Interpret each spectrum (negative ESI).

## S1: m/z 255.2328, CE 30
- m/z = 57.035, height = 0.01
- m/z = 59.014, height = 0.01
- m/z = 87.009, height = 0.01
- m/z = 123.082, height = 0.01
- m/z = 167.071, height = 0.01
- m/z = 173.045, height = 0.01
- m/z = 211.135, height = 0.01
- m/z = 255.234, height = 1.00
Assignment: Assigned ions: 123.082 C8H11O-, 59.014 C2H3O2-, 57.035 C3H5O-. Likely formula C16H32O2 ([M-H]-, ion C16H31O2-). tR 133 s.

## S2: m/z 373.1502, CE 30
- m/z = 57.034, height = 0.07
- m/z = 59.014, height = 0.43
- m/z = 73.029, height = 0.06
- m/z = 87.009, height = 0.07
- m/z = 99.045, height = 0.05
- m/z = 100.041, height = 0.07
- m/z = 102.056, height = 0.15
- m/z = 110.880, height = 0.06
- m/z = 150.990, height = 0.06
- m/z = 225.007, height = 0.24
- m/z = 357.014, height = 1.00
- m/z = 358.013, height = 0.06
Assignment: Best ion formula, uncertain: C17H25O9-. This scan alone may not settle the call. Much of the strong signal is not assigned to this ion. The spectrum may be mixed. tR 133 s.

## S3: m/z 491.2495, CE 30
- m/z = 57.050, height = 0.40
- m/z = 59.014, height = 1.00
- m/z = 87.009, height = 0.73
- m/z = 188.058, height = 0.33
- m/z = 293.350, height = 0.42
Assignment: Best ion formula, uncertain: C23H39O11-. Estimated probability 0.62. tR 133 s.

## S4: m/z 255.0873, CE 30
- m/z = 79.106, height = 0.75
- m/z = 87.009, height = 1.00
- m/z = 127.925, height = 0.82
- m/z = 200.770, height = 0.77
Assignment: Best ion formula, uncertain: C12H15O6-. The spectrum may be mixed. tR 132 s.

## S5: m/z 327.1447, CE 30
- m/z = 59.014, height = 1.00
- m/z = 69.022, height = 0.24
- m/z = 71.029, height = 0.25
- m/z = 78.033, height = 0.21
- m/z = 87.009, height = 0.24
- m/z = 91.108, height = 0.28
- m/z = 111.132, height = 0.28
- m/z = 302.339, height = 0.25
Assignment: Best ion formula, uncertain: C16H23O7-. This scan alone may not settle the call. Estimated probability 0.90. The spectrum may be mixed. tR 133 s.

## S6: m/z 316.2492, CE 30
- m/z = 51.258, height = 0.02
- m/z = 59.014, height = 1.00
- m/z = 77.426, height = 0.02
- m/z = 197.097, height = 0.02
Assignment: Likely formula C17H35NO4 ([M-H]-, ion C17H34NO4-). Estimated probability 0.74. tR 133 s.

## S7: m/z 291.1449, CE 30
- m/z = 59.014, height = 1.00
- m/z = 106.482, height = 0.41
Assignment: Ion formula C13H23O7-; adduct and structure open. This ion alone may not settle the call. Estimated probability 0.97. The spectrum may be mixed. tR 134 s.

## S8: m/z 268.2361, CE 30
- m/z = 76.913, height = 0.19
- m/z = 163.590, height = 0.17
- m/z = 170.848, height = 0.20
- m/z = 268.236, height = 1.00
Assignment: Ion formula C17H31O2-; adduct and structure open. The selected precursor is its M+1 isotope peak. tR 134 s.

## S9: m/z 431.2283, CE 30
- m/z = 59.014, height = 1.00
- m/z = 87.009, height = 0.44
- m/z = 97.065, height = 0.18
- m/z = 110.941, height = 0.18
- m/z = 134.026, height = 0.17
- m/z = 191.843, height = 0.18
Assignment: Ion formula C21H35O9-; adduct and structure open. This scan alone may not settle the call. Estimated probability 0.98. The spectrum may be mixed. tR 132 s.

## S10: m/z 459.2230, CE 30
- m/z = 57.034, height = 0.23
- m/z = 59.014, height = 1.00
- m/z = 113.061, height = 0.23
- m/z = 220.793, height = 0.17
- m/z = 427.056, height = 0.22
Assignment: Best ion formula, uncertain: C22H35O10-. This scan alone may not settle the call. Estimated probability 0.85. The spectrum may be mixed. tR 134 s.

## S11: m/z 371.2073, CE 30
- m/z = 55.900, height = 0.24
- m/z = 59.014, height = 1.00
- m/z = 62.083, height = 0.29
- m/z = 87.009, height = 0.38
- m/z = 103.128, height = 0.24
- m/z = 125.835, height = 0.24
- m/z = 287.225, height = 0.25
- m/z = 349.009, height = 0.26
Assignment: Assigned ions: 87.009 C3H3O3-, 59.014 C2H3O2-. Best ion formula, uncertain: C19H31O7-. The spectrum may be mixed. tR 134 s.

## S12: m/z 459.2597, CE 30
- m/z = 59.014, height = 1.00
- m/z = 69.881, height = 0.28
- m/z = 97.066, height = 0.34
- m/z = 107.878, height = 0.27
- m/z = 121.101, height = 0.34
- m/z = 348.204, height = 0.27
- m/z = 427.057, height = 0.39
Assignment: Best ion formula, uncertain: C23H39O9-. This ion alone may not settle the call. The spectrum may be mixed. tR 132 s.

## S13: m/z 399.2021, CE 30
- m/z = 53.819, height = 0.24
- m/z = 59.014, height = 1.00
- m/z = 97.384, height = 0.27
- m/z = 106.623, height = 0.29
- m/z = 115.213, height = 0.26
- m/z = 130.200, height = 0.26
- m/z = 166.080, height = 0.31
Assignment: Best ion formula, uncertain: C20H31O8-. This scan alone may not settle the call. Much of the strong signal is not assigned to this ion. The spectrum may be mixed. tR 131 s.

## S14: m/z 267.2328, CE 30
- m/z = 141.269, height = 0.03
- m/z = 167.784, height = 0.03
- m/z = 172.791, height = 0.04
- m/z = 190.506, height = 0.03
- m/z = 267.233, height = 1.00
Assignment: Ion formula C17H31O2-; adduct and structure open. This scan alone may not settle the call. tR 133 s.

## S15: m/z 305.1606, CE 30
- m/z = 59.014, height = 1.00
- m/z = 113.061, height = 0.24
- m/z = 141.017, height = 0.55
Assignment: Best ion formula, uncertain: C14H25O7-. This scan alone may not settle the call. Estimated probability 0.81. The spectrum may be mixed. tR 132 s.

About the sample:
Species: Caenorhabditis elegans
Instrument: Thermo Orbitrap ID-X Tribrid
Study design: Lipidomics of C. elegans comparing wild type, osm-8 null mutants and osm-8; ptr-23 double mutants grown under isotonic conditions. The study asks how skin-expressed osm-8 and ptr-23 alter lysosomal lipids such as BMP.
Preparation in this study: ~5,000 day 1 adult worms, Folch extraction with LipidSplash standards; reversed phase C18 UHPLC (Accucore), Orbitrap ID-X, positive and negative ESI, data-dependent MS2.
Method: negative mode lipidomics, C18
Medium: NGM plates with OP50, 51 mM NaCl
Time: day 1 adult
Genotype: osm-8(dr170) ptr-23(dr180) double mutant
Material: whole worms (day 1 adults)
Study: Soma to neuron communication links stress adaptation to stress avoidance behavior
